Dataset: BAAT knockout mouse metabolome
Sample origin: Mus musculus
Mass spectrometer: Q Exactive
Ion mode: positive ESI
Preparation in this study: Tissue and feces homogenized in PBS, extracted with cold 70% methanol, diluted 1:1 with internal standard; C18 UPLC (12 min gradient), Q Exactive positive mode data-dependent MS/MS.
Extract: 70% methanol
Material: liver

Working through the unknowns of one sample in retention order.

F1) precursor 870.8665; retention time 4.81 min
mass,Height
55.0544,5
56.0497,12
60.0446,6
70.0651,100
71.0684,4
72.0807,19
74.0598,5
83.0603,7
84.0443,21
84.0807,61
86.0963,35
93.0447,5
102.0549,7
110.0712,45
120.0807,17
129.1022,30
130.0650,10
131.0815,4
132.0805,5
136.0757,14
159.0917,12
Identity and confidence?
Fragments with one fitting formula: 159.0917 C10H11N2+, 136.0757 C8H10NO+, 130.0650 C9H8N+, 110.0712 C5H8N3+, 102.0549 C4H8NO2+, 93.0447 C5H5N2+, 86.0963 C5H12N+, 84.0807 C5H10N+, 84.0443 C4H6NO+, 83.0603 C4H7N2+, 72.0807 C4H10N+, 70.0651 C4H8N+, 60.0446 C2H6NO+, 56.0497 C3H6N+. Commonly read as 110.0712 (histidine immonium), 86.0963 (leucine or isoleucine immonium), 84.0807 (lysine or pipecolate immonium), though other structures fit.

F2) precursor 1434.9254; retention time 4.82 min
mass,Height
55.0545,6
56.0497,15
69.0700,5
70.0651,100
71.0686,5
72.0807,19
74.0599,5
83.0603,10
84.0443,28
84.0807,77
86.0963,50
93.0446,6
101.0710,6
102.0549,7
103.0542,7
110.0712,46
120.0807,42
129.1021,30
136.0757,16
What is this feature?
Fragments with one fitting formula: 136.0757 C8H10NO+, 110.0712 C5H8N3+, 103.0542 C8H7+, 102.0549 C4H8NO2+, 101.0710 C4H9N2O+, 93.0446 C5H5N2+, 86.0963 C5H12N+, 84.0807 C5H10N+, 84.0443 C4H6NO+, 83.0603 C4H7N2+, 72.0807 C4H10N+, 70.0651 C4H8N+, 69.0700 C5H9+, 56.0497 C3H6N+, 55.0545 C4H7+. Commonly read as 136.0757 (tyrosine immonium), 110.0712 (histidine immonium), 86.0963 (leucine or isoleucine immonium), though other structures fit.

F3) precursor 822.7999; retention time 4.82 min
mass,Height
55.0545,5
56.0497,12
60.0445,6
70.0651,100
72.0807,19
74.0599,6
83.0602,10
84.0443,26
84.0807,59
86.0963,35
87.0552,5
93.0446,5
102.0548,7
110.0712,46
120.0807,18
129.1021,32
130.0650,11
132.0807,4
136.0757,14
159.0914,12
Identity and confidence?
Fragments with one fitting formula: 159.0914 C10H11N2+, 136.0757 C8H10NO+, 130.0650 C9H8N+, 110.0712 C5H8N3+, 102.0548 C4H8NO2+, 93.0446 C5H5N2+, 86.0963 C5H12N+, 84.0807 C5H10N+, 84.0443 C4H6NO+, 83.0602 C4H7N2+, 74.0599 C3H8NO+, 72.0807 C4H10N+, 70.0651 C4H8N+, 60.0445 C2H6NO+, 56.0497 C3H6N+, 55.0545 C4H7+. Commonly read as 110.0712 (histidine immonium), 86.0963 (leucine or isoleucine immonium), 84.0807 (lysine or pipecolate immonium), though other structures fit.

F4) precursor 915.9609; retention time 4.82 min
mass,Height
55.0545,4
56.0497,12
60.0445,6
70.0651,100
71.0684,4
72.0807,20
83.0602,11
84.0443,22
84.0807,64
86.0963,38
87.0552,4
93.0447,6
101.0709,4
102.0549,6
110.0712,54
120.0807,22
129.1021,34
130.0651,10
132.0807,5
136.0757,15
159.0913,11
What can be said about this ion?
Fragments with one fitting formula: 159.0913 C10H11N2+, 136.0757 C8H10NO+, 132.0807 C9H10N+, 130.0651 C9H8N+, 110.0712 C5H8N3+, 102.0549 C4H8NO2+, 93.0447 C5H5N2+, 86.0963 C5H12N+, 84.0807 C5H10N+, 84.0443 C4H6NO+, 83.0602 C4H7N2+, 72.0807 C4H10N+, 70.0651 C4H8N+, 60.0445 C2H6NO+, 56.0497 C3H6N+. Commonly read as 110.0712 (histidine immonium), 86.0963 (leucine or isoleucine immonium), 84.0807 (lysine or pipecolate immonium), though other structures fit.

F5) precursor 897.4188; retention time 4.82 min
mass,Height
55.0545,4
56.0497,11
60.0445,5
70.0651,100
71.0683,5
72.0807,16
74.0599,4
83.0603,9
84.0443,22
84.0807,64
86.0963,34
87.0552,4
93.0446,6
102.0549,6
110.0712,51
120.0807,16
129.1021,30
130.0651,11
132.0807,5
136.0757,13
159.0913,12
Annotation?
Fragments with one fitting formula: 159.0913 C10H11N2+, 136.0757 C8H10NO+, 132.0807 C9H10N+, 130.0651 C9H8N+, 110.0712 C5H8N3+, 102.0549 C4H8NO2+, 93.0446 C5H5N2+, 86.0963 C5H12N+, 84.0807 C5H10N+, 84.0443 C4H6NO+, 83.0603 C4H7N2+, 72.0807 C4H10N+, 70.0651 C4H8N+, 60.0445 C2H6NO+, 56.0497 C3H6N+. Commonly read as 110.0712 (histidine immonium), 86.0963 (leucine or isoleucine immonium), 84.0807 (lysine or pipecolate immonium), though other structures fit.

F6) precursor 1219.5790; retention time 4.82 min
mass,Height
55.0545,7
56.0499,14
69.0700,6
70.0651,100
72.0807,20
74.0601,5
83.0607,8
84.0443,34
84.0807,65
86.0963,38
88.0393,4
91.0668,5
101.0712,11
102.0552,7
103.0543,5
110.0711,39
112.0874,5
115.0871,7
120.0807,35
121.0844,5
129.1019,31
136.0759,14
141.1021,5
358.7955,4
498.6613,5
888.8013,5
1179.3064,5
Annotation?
Fragments with one fitting formula: 141.1021 C7H13N2O+, 136.0759 C8H10NO+, 115.0871 C5H11N2O+, 110.0711 C5H8N3+, 103.0543 C8H7+, 102.0552 C4H8NO2+, 101.0712 C4H9N2O+, 86.0963 C5H12N+, 84.0807 C5H10N+, 84.0443 C4H6NO+, 83.0607 C4H7N2+, 72.0807 C4H10N+, 70.0651 C4H8N+, 69.0700 C5H9+, 56.0499 C3H6N+, 55.0545 C4H7+. Commonly read as 110.0711 (histidine immonium), 86.0963 (leucine or isoleucine immonium), 84.0807 (lysine or pipecolate immonium), though other structures fit.

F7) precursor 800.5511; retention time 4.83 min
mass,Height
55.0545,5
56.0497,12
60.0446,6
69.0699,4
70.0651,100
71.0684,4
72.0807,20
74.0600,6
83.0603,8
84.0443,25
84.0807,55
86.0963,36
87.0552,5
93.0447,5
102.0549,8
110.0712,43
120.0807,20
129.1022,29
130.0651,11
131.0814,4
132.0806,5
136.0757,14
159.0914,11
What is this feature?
Fragments with one fitting formula: 159.0914 C10H11N2+, 136.0757 C8H10NO+, 132.0806 C9H10N+, 130.0651 C9H8N+, 110.0712 C5H8N3+, 102.0549 C4H8NO2+, 93.0447 C5H5N2+, 86.0963 C5H12N+, 84.0807 C5H10N+, 84.0443 C4H6NO+, 83.0603 C4H7N2+, 74.0600 C3H8NO+, 72.0807 C4H10N+, 70.0651 C4H8N+, 60.0446 C2H6NO+, 56.0497 C3H6N+, 55.0545 C4H7+. Commonly read as 110.0712 (histidine immonium), 86.0963 (leucine or isoleucine immonium), 84.0807 (lysine or pipecolate immonium), though other structures fit.

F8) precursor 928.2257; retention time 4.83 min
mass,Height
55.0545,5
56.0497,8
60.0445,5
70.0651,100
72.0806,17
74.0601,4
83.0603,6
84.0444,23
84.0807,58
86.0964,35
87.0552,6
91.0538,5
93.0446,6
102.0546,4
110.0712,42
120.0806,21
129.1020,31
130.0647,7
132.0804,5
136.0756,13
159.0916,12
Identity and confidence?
Fragments with one fitting formula: 159.0916 C10H11N2+, 136.0756 C8H10NO+, 130.0647 C9H8N+, 110.0712 C5H8N3+, 93.0446 C5H5N2+, 87.0552 C3H7N2O+, 86.0964 C5H12N+, 84.0807 C5H10N+, 84.0444 C4H6NO+, 83.0603 C4H7N2+, 72.0806 C4H10N+, 70.0651 C4H8N+, 56.0497 C3H6N+, 55.0545 C4H7+. Commonly read as 110.0712 (histidine immonium), 86.0964 (leucine or isoleucine immonium), 84.0807 (lysine or pipecolate immonium), though other structures fit.
